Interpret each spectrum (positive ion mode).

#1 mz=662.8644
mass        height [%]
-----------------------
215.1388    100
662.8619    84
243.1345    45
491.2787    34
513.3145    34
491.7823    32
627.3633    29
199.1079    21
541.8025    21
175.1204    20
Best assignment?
No annotation. Observed at 173 s.

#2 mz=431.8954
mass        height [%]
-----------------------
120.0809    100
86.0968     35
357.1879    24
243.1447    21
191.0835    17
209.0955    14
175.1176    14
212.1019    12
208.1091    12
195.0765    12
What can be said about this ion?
Low-mass fragments fit 120.0809 C8H10N+, 86.0968 C5H12N+. Often a marker: 120.0809 (phenylalanine immonium), 86.0968 (leucine or isoleucine immonium); isomers are possible. Observed at 204 s.

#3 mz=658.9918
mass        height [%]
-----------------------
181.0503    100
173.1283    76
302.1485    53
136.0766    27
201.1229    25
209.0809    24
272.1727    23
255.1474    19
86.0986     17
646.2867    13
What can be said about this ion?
Low-mass fragments fit 136.0766 C8H10NO+. Often a marker: 136.0766 (tyrosine immonium); isomers are possible. Observed at 233 s.

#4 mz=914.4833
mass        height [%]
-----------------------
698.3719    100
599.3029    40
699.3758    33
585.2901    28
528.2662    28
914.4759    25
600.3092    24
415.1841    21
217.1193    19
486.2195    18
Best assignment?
Ion formula probably C40H68N9O15+. Observed at 222 s.
Peak formulas, by exact mass: 914.4759: C40H68N9O15+ (precursor); 217.1193: C9H17N2O4+

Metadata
Organism or sample type: Acinonyx jubatus
Instrument: maXis
Health: healthy
Time: DAY 23
Material: feces
Method: C18 positive ESI maXis
Dataset: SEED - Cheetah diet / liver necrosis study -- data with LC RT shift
